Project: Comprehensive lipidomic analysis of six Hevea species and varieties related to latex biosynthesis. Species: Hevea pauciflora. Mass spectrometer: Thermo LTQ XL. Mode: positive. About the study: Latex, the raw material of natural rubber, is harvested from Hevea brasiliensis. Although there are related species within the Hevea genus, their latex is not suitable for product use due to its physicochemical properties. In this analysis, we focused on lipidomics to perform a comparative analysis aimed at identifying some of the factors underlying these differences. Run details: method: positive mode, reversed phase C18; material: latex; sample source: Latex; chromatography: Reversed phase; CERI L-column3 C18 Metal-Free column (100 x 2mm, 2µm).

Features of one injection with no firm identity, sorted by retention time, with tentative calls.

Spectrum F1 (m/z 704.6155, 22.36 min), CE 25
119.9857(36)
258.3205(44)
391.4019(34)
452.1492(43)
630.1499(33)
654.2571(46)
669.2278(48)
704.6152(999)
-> Ion formula C42H83NNaO5+; adduct and structure open. Another ion of the same compound would help confirm this.

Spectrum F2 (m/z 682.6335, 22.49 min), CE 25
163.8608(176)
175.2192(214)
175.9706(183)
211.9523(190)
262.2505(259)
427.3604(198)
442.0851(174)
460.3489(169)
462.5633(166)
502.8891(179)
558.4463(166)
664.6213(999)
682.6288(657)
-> Likely formula C42H83NO5 ([M+H]+, ion C42H84NO5+).

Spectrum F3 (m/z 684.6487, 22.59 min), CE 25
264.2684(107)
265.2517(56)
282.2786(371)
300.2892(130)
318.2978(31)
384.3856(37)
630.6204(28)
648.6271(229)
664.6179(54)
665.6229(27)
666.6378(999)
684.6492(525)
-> A weak lead: Cer 42:0;O4, C42H85NO5, [M+H]+.
Peak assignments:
265.2517 = C18H33O+
282.2786 = C18H36NO+
300.2892 = C18H38NO2+
648.6271 = C42H82NO3+ loss of 2 H2O
666.6378 = C42H84NO4+ loss of H2O
684.6492 = C42H86NO5+ (precursor)

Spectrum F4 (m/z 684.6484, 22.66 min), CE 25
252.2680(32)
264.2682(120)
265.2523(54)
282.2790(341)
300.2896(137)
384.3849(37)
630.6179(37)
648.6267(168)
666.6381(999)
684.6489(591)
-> A weak lead: Cer 42:0;O4, C42H85NO5, [M+H]+.
Peak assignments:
264.2682 = C18H34N+
648.6267 = C42H82NO3+ loss of 2 H2O
666.6381 = C42H84NO4+ loss of H2O
684.6489 = C42H86NO5+ (precursor)

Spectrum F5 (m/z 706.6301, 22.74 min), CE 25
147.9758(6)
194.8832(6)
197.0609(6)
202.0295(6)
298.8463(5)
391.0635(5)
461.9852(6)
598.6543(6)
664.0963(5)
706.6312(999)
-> Ion formula C42H85NNaO5+; adduct and structure open. Another ion of the same compound would help confirm this.

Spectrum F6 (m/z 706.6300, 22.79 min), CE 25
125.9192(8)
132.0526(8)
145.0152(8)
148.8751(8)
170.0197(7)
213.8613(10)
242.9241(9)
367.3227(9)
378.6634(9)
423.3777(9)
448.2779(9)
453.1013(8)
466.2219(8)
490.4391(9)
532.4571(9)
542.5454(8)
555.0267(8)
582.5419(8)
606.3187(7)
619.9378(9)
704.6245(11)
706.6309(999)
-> Tentative composition C42H85NNaO5+. Another ion of the same compound would help confirm this.

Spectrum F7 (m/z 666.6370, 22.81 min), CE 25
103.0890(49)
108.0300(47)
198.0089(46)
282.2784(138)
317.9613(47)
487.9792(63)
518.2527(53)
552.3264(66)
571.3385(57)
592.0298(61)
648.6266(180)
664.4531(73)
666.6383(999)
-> Tentative composition C42H84NO4+. A better scan would help confirm this.

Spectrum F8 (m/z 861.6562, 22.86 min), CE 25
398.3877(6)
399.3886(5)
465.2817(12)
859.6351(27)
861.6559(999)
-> Tentative composition C53H90NaO7+. Another ion of the same compound would help confirm this.

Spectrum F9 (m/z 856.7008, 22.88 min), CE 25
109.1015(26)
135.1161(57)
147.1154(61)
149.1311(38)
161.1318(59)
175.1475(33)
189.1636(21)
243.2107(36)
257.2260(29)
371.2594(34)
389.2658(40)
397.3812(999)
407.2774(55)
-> [M+NH4]+ of C53H90O7; a weak lead is CCCCCCC=CCC=CCCCCCCC(=O)OCC1OC(OC2CCC3(C)C(=CCC4C3CCC3(C)C(C(C)CCC(CC)C(C)C)CCC43)C2)C(O)C(O)C1O or something close to it.
Candidates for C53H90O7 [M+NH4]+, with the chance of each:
0.20 CCCCCCC=CCC=CCCCCCCC(=O)OCC1OC(OC2CCC3(C)C(=CCC4C3CCC3(C)C(C(C)CCC(CC)C(C)C)CCC43)C2)C(O)C(O)C1O
0.05 CCCCCC=CCC=CCCCCCCCC(=O)OC1C(O)C(CO)OC(OC2CCC3(C)C(=CCC4C3CCC3(C)C(C(C)CCC(CC)C(C)C)CCC43)C2)C1O
0.75 not listed
Peak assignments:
135.1161 = C10H15+
147.1154 = C11H15+
161.1318 = C12H17+
389.2658 = C24H37O4+
397.3812 = C29H49+
407.2774 = C24H39O5+

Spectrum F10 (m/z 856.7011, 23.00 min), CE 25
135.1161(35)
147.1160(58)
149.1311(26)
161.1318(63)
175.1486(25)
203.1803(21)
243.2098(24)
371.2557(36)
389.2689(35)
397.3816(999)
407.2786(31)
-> Likely formula C53H90O7 ([M+NH4]+, ion C53H94NO7+).
Candidates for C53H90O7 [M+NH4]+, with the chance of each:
0.29 CCCCCC=CCC=CCCCCCCCC(=O)OCC1OC(OC2CCC3(C)C(=CCC4C3CCC3(C)C(C(C)CCC(CC)C(C)C)CCC43)C2)C(O)C(O)C1O
0.07 CCCCCC=CCC=CCCCCCCCC(=O)OC1C(O)C(CO)OC(OC2CCC3(C)C(=CCC4C3CCC3(C)C(C(C)CCC(CC)C(C)C)CCC43)C2)C1O
0.64 not listed
Peak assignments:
147.1160 = C11H15+
161.1318 = C12H17+
397.3816 = C29H49+

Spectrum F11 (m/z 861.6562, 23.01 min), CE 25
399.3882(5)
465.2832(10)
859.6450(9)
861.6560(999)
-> Ion formula C53H90NaO7+; adduct and structure open. Another ion of the same compound would help confirm this.

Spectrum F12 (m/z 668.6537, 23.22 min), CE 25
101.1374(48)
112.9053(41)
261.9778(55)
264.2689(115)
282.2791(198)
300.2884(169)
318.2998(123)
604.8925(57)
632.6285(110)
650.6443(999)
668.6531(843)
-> Ion formula C42H86NO4+; adduct and structure open.

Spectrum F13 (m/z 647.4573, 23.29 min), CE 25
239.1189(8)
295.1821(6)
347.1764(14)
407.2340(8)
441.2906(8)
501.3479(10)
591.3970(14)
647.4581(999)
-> Likely formula C42H63O3P ([M+H]+, ion C42H64O3P+). Likely class: Benzene and substituted derivatives.
Peak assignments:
347.1764 = C20H28O3P+
501.3479 = C31H50O3P+ loss of C11H14
647.4581 = C42H64O3P+ (precursor)

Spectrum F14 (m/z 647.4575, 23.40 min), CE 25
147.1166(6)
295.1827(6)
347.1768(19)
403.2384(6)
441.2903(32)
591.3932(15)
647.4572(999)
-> Likely formula C42H63O3P ([M+H]+, ion C42H64O3P+).
Peak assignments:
147.1166 = C11H15+
347.1768 = C27H23+
403.2384 = C24H36O3P+
591.3932 = C38H56O3P+ loss of C4H8
647.4572 = C42H64O3P+ (precursor)

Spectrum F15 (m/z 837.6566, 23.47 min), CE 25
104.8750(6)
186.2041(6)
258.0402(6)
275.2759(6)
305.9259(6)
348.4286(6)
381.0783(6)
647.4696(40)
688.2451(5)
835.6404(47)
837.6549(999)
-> Tentative composition C51H90NaO7+. Another ion of the same compound would help confirm this.
